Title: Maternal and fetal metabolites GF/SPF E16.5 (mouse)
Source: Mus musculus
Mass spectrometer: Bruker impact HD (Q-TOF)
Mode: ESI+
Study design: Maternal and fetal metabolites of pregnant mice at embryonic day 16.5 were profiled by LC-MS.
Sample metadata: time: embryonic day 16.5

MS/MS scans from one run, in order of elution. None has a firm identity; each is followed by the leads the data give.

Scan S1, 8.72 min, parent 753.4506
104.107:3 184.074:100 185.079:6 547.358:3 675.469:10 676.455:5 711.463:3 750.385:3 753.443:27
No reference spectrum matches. Ranked ion formulas (unconfirmed): C37H66N2NaO12+ (70% of fragment height).

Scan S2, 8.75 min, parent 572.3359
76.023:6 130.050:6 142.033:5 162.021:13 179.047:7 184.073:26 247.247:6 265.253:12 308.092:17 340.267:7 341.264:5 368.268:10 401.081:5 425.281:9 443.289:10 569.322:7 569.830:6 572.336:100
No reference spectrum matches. No formula scored well. Fragments with one fitting formula: 130.050 C5H8NO3+.

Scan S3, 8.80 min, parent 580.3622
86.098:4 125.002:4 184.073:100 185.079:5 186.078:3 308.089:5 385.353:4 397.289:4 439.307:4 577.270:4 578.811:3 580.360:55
Ion C28H55NO9P+, likely [M+H]+ of C28H54NO9P; structure open. Class: Glycerophospholipids. Estimated probability 0.85.
Annotated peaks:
  184.073 C5H15NO4P+
  308.089 C11H19NO7P+
  580.360 C28H55NO9P+ precursor

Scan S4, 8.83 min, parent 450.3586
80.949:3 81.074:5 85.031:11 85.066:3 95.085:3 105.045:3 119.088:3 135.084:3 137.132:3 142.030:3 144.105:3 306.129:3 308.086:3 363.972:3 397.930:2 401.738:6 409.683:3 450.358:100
Best ion formula, uncertain: C27H48NO4+.

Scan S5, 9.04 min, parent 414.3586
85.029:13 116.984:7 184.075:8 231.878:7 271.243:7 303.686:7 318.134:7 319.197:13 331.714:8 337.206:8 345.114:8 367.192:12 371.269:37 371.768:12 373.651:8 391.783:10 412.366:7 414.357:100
Best ion formula, uncertain: C24H48NO4+.

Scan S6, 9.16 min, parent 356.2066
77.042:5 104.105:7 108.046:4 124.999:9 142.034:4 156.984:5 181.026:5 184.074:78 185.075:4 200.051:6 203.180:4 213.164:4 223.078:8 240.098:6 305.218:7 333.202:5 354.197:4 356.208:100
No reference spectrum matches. Ranked ion formulas (unconfirmed): C18H30NO6+ (32% of fragment height).

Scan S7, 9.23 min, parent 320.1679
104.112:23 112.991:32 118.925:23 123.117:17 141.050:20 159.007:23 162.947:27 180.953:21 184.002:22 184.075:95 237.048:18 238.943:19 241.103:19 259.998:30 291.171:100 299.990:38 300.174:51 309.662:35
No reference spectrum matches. No formula scored well. Fragments with one fitting formula: 123.117 C9H15+.

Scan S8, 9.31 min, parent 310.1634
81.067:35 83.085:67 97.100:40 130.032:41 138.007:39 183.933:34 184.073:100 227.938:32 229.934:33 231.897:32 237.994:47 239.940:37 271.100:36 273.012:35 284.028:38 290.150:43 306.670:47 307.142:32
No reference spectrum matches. No formula scored well. Fragments with one fitting formula: 97.100 C7H13+.

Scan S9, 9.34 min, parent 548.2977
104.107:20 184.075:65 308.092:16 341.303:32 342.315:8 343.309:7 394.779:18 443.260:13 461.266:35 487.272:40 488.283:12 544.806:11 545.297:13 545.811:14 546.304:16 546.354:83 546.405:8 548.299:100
Best ion formula, uncertain: C24H48NNaO9P+.

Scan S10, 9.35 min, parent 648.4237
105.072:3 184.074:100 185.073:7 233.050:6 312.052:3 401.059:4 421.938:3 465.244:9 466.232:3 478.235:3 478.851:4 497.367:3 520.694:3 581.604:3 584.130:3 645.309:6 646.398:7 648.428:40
Best ion formula, uncertain: C33H63NO9P+. Class: Glycerophospholipids. Estimated probability 0.69.
Annotated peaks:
  184.074 C5H15NO4P+
  648.428 C33H63NO9P+ precursor

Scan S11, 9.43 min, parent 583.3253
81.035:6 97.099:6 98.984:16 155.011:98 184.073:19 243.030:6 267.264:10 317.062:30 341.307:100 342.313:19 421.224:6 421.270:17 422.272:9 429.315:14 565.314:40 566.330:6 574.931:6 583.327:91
Ion formula C27H52O11P+; adduct and structure open. Estimated probability 0.90.
Annotated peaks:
  98.984 H4O4P+
  155.011 C3H8O5P+
  184.073 C9H12O4+•
  317.062 C9H18O10P+
  421.270 C21H42O6P+ (C6H10O5 lost)
  565.314 C27H50O10P+ (H2O lost)
  583.327 C27H52O11P+ precursor

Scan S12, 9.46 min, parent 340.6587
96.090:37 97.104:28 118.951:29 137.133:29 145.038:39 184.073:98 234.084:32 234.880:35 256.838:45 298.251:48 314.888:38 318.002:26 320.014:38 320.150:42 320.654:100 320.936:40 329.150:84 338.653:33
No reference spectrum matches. No formula scored well. Fragments with one fitting formula: 137.133 C10H17+.

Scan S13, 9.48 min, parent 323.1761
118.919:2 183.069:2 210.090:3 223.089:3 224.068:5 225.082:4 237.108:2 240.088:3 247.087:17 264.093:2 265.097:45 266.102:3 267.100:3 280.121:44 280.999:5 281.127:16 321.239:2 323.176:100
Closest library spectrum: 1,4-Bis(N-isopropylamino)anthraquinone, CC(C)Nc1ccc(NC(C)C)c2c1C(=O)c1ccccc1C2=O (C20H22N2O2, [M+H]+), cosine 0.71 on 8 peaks; too weak to name it. No formula scored well.

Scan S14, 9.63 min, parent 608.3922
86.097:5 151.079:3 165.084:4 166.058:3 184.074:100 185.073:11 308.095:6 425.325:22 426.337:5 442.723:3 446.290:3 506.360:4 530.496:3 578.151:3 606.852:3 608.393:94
Tentatively the lipid PC 22:1;O (C30H58NO9P, [M+H]+). Estimated probability 0.55.
Annotated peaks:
  86.097 C5H12N+
  184.074 C5H15NO4P+
  425.325 C25H45O5+ (C5H14NO4P lost)
  426.337 C28H44NO2+ (C2H15O7P lost)
  608.393 C30H59NO9P+ precursor

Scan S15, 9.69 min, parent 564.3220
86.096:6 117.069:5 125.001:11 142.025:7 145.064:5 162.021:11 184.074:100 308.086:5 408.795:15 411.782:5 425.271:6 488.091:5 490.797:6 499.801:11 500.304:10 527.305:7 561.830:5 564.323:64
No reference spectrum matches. No formula scored well. Mass differences fit CH2O2 + H2O to 500.304. Fragments with one fitting formula: 86.096 C5H12N+.

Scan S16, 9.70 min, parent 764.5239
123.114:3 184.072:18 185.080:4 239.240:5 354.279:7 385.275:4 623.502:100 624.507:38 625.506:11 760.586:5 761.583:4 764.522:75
Ion formula C43H75NO8P+; adduct and structure open.

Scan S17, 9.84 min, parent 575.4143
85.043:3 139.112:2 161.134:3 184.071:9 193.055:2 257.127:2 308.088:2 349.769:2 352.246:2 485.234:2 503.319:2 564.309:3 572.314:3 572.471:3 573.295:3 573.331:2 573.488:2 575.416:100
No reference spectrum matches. No formula scored well. Fragments with one fitting formula: 139.112 C9H15O+.

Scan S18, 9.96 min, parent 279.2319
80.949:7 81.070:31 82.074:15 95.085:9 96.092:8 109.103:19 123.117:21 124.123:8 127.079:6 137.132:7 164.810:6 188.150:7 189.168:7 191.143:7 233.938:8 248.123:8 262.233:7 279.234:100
Ion formula C18H31O2+; adduct and structure open.

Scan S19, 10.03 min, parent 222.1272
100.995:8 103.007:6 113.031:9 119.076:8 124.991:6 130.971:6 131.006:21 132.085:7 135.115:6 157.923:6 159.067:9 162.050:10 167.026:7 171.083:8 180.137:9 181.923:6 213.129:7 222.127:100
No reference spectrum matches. No formula scored well.

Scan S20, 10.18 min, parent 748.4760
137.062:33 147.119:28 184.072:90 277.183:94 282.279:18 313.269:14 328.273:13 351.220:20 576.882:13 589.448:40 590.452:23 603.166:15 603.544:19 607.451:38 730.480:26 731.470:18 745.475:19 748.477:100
Best ion formula, uncertain: C38H71NO11P+.

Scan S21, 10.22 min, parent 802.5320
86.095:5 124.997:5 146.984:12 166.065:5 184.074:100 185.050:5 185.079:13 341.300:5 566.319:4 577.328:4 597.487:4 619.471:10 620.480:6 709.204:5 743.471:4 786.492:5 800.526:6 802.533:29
Best ion formula, uncertain: C44H78NNaO8P+. This ion alone may not settle the call. Estimated probability 0.79.
Annotated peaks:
  146.984 C4H4O4P+
  166.065 C12H8N+
  802.533 C44H78NNaO8P+ precursor

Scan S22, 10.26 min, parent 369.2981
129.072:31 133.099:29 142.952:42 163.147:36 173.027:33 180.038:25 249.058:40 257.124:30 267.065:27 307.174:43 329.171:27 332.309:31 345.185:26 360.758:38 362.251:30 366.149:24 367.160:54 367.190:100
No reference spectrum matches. No formula scored well.

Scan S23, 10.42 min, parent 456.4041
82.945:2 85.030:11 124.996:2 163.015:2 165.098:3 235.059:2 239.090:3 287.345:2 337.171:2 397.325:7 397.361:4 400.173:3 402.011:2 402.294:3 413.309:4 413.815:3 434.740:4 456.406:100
Best ion formula, uncertain: C27H54NO4+. This scan alone may not settle the call.

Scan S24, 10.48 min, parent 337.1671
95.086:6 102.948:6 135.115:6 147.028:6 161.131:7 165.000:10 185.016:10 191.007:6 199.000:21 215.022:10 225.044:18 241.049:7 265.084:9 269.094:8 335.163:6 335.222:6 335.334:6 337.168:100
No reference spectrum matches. No formula scored well. Fragments with one fitting formula: 95.086 C7H11+.

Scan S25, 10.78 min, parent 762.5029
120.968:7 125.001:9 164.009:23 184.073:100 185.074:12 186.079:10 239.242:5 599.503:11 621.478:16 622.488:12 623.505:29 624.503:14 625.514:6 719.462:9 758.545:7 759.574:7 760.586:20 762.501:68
Best ion formula, uncertain: C41H74NNaO8P+. Class: Glycerophospholipids. Estimated probability 0.64.
Annotated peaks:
  120.968 C2H2O4P+
  164.009 C2H8NNaO4P+
  623.505 C37H70NO4P+•
  625.514 C39H70NaO4+ (C2H4NO4P lost)
  719.462 C39H69NaO8P+ (C2H5N lost)
  762.501 C41H74NNaO8P+ precursor
